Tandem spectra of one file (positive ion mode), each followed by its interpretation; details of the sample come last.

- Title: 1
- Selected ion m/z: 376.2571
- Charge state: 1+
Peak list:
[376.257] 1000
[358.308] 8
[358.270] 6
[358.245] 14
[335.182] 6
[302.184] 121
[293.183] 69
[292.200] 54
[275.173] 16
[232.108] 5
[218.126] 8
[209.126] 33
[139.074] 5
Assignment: Likely CC(C)(C)C(=O)Nc1cc(NC(=O)C(C)(C)C)cc(NC(=O)C(C)(C)C)c1 (C21H33N3O3, [M+H]+). Confidence 0.75. RT = 8.3 min.
Ranked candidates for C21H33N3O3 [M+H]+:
  CC(C)(C)C(=O)Nc1cc(NC(=O)C(C)(C)C)cc(NC(=O)C(C)(C)C)c1: 75%
  not listed: 25%
Peak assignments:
  376.257: C21H34N3O3+ (precursor)
  358.245: C21H32N3O2+
  302.184: C17H24N3O2+
  293.183: C16H25N2O3+
  292.200: C16H26N3O2+ from *Nc1cc(NC(=O)C(C)(C)C)cc(NC(=O)C(C)(C)C)c1
  275.173: C16H23N2O2+ from *c1cc(NC(=O)C(C)(C)C)cc(NC(=O)C(C)(C)C)c1
  218.126: C12H16N3O+
  209.126: C11H17N2O2+
  139.074: C8H11O2+

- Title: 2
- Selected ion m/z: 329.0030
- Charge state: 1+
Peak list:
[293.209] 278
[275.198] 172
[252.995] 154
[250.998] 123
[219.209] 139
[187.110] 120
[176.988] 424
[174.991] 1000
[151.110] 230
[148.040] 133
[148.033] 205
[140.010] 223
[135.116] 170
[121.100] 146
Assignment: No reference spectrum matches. Formula: undetermined. Small ions: 121.100 C9H13+. RT = 8.3 min

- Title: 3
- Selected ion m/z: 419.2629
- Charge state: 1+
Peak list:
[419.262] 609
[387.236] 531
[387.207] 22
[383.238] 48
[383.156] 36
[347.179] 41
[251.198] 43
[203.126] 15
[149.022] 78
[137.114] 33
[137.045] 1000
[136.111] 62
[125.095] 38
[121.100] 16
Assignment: C22H35N4O4+; most likely C22H34N4O4 as [M+H]+. No structure assigned. Confidence 0.83. RT = 8.3 min.
Peak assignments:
  419.262: C22H35N4O4+ (precursor)
  387.236: C21H31N4O3+
  251.198: C16H27O2+
  149.022: C8H5O3+
  137.045: C5H5N4O+
  136.111: C9H14N+

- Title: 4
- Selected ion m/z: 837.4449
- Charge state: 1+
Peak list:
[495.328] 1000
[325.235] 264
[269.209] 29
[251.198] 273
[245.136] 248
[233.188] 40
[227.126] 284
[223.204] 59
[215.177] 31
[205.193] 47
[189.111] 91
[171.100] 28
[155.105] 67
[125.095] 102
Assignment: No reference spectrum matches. Formula: undetermined. Small ions: 155.105 C9H15O2+, 125.095 C8H13O+. RT = 8.3 min

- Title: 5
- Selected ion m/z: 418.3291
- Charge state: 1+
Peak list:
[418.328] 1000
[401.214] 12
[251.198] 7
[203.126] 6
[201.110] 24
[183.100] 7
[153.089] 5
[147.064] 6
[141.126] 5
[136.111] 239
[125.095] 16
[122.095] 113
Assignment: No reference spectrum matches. Tentative formulas, best first: C26H44NO3+ 0.86. If right, neutral C26H43NO3, [M+H]+. Under C26H44NO3+: fragments: 136.111 C9H14N+, 125.095 C8H13O+, 122.095 C8H12N+. RT = 8.3 min

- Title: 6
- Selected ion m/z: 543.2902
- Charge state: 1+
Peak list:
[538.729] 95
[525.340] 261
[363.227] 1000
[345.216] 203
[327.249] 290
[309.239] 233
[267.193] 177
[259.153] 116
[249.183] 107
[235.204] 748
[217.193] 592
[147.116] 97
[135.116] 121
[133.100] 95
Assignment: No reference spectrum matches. Tentative formulas, best first: C24H48O11P+ 0.21. Precursor loses C6H12O6 to 363.227. Small ions: 147.116 C11H15+, 135.116 C10H15+, 133.100 C10H13+. RT = 8.4 min

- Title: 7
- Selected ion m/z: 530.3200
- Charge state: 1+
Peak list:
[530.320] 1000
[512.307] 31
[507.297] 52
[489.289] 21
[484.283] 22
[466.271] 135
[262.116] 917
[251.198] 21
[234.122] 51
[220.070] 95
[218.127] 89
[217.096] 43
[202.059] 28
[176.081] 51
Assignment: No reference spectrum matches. Tentative formulas, best first: C29H44N3O6+ 0.08. RT = 8.4 min

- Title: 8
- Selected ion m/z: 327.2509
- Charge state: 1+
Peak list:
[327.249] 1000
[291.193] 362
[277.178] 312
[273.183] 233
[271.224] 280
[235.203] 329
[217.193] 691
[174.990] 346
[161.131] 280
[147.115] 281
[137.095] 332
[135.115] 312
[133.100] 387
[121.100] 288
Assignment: A weak lead: MG 16:2, C19H34O4, [M+H]+. Confidence 0.54. RT = 8.4 min.
Peak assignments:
  327.249: C19H35O4+ (precursor)
  271.224: C16H31O3+
  235.203: C16H27O+
  217.193: C16H25+
  161.131: C12H17+
  147.115: C11H15+
  137.095: C9H13O+
  135.115: C10H15+
  133.100: C10H13+
  121.100: C9H13+

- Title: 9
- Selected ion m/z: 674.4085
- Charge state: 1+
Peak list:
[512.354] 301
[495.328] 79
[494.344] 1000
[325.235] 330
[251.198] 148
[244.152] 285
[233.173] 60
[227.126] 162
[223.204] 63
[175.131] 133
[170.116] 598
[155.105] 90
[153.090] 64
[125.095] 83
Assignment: Tentative composition C34H60NO12+. Confidence 0.59. RT = 8.4 min.
Peak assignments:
  512.354: C28H50NO7+
  495.328: C28H47O7+
  494.344: C28H48NO6+
  325.235: C19H33O4+
  251.198: C16H27O2+
  244.152: C12H22NO4+
  233.173: C12H25O4+
  227.126: C12H19O4+
  223.204: C15H27O+
  175.131: C9H19O3+
  170.116: C9H16NO2+
  155.105: C9H15O2+
  153.090: C9H13O2+
  125.095: C8H13O+

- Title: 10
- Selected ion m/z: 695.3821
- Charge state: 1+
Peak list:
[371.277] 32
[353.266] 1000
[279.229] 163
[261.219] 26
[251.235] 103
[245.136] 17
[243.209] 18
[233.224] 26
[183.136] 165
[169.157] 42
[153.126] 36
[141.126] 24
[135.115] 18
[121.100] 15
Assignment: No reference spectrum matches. Tentative formulas, best first: C33H59O15+ 0.25. RT = 8.4 min

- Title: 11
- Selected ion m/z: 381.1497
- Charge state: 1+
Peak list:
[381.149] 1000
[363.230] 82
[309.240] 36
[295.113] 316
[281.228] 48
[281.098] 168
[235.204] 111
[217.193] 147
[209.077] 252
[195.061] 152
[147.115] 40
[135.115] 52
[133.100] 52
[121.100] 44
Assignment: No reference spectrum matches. Tentative formulas, best first: C17H26NaO8+ 0.18. Small ions: 147.115 C11H15+, 135.115 C10H15+, 133.100 C10H13+, 121.100 C9H13+. RT = 8.5 min

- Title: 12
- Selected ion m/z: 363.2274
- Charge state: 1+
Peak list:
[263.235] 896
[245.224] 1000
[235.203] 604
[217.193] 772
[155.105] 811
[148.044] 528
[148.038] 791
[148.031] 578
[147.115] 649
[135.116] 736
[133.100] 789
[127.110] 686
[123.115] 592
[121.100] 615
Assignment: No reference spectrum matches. Formula: undetermined. Small ions: 155.105 C9H15O2+, 135.116 C10H15+, 133.100 C10H13+. RT = 8.5 min

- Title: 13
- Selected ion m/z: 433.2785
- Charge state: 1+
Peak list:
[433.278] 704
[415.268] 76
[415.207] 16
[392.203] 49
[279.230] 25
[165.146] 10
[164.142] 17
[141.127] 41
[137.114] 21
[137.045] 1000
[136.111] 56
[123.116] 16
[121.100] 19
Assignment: Tentative composition C23H37N4O4+. Confidence 0.61. RT = 8.5 min.
Peak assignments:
  433.278: C23H37N4O4+ (precursor)
  141.127: C9H17O+
  137.045: C5H5N4O+
  136.111: C9H14N+

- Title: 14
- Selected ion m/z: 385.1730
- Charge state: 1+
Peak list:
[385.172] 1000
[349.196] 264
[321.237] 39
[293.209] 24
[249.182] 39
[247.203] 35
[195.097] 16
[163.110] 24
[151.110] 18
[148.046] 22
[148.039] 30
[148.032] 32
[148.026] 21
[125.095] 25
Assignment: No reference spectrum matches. Formula: undetermined. Precursor loses HCl to 349.196. Small ions: 163.110 C11H15O+, 151.110 C10H15O+, 125.095 C8H13O+. RT = 8.5 min

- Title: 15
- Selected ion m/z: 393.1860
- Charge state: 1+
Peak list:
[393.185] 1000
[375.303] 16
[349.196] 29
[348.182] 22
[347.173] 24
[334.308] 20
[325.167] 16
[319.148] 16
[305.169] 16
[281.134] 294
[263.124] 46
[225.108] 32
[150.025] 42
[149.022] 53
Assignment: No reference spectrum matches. Tentative formulas, best first: C19H30NaO7+ 0.12. RT = 8.5 min

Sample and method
Listed for the study as a whole: Synechococcus, environmental samples
MS platform: Orbitrap Fusion
Preparation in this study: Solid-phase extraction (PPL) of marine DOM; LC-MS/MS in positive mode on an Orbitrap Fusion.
Study design: Interlaboratory comparison of LC-MS analysis of marine dissolved organic matter and algal extracts. Samples include an algal extract, a marine DOM sample and dilutions of the algal extract in the marine DOM matrix, measured in positive mode.
Material: algal extract
Method: positive mode MS2, Orbitrap Fusion
Title: DOM Interlab-LCMS 2021 - lab20
